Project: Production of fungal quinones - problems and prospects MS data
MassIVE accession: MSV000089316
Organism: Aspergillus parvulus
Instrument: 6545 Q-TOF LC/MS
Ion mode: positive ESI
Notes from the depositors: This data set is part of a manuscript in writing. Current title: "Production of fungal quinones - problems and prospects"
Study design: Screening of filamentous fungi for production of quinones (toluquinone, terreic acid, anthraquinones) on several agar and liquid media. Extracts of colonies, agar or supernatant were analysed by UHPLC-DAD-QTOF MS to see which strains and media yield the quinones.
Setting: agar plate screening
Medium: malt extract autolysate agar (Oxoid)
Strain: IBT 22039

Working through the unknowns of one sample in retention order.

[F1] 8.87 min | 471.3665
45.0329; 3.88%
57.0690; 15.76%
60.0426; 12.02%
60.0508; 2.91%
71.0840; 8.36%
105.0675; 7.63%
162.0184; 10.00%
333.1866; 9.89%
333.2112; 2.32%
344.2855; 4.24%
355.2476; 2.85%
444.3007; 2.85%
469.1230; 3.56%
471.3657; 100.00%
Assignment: Fragments with one fitting formula: 57.0690 C4H9+, 45.0329 C2H5O+.

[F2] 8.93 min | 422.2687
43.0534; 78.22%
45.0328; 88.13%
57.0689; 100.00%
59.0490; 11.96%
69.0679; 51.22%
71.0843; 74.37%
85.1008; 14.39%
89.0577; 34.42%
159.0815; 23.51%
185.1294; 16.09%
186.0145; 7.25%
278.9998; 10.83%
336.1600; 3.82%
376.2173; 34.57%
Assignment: Fragments with one fitting formula: 85.1008 C6H13+, 71.0843 C5H11+, 59.0490 C3H7O+, 57.0689 C4H9+, 45.0328 C2H5O+, 43.0534 C3H7+.

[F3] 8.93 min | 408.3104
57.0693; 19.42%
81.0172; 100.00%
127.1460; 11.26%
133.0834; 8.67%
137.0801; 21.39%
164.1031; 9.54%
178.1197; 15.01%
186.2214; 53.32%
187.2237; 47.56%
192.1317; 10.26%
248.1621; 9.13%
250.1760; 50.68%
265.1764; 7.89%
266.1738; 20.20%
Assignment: Fragments with one fitting formula: 57.0693 C4H9+.

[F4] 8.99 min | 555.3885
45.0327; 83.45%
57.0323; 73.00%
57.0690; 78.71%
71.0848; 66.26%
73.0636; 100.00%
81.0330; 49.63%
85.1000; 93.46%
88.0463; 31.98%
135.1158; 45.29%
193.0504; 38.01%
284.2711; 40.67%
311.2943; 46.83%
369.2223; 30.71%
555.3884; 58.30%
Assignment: Fragments with one fitting formula: 135.1158 C10H15+, 85.1000 C6H13+, 71.0848 C5H11+, 57.0690 C4H9+, 57.0323 C3H5O+, 45.0327 C2H5O+.

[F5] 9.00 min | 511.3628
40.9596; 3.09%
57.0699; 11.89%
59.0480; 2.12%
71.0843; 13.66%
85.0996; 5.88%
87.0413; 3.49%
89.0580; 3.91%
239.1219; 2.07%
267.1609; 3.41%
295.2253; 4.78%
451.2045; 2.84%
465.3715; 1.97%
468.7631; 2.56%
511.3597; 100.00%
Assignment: Fragments with one fitting formula: 85.0996 C6H13+, 71.0843 C5H11+, 59.0480 C3H7O+, 57.0699 C4H9+.

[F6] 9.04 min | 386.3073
55.0530; 20.83% <C4H7+>
69.0678; 33.52%
83.0838; 21.70%
86.0956; 49.63% <C5H12N+>
97.1012; 22.30% <C7H13+>
105.0686; 29.13% <C8H9+>
107.0845; 17.97% <C8H11+>
109.0999; 17.10% <C8H13+>
133.0992; 61.57%
203.1791; 48.80% <C15H23+>
256.1682; 21.39% <C17H22NO+>
270.1853; 100.00% <C18H24NO+>
298.2150; 25.71% <C20H28NO+ (C5H12O lost)>
368.2942; 24.38% <C25H38NO+ (H2O lost)>
Assignment: Tentative composition C25H40NO2+. (p = 0.87)

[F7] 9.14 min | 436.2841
43.0536; 36.87% <C3H7+>
57.0679; 100.00%
59.0478; 29.10% <C3H7O+>
77.0379; 35.42% <C6H5+>
81.0688; 39.97% <C6H9+>
135.0277; 42.31%
136.0387; 70.70% <C7H6NO2+>
190.0476; 27.08% <C10H8NO3+>
198.0169; 93.41%
201.0707; 30.98%
350.1713; 48.19% <C20H25NNaO3+ (C6H14 lost)>
364.1881; 89.50% <C21H27NNaO3+ (C5H12 lost)>
376.2237; 84.18% <C23H31NNaO2+ (C3H8O lost)>
380.2193; 48.83% <C22H31NNaO3+ (C4H8 lost)>
Assignment: Ion C26H39NNaO3+, likely [M+Na]+ of C26H39NO3; structure open. This ion alone may not settle the call. (p = 0.86)

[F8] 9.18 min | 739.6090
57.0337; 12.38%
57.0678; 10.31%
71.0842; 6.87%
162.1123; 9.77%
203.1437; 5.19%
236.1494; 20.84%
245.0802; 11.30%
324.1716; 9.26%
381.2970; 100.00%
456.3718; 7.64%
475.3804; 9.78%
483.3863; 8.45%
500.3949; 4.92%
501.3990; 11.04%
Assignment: Fragments with one fitting formula: 162.1123 C7H16NO3+, 71.0842 C5H11+, 57.0337 C3H5O+.
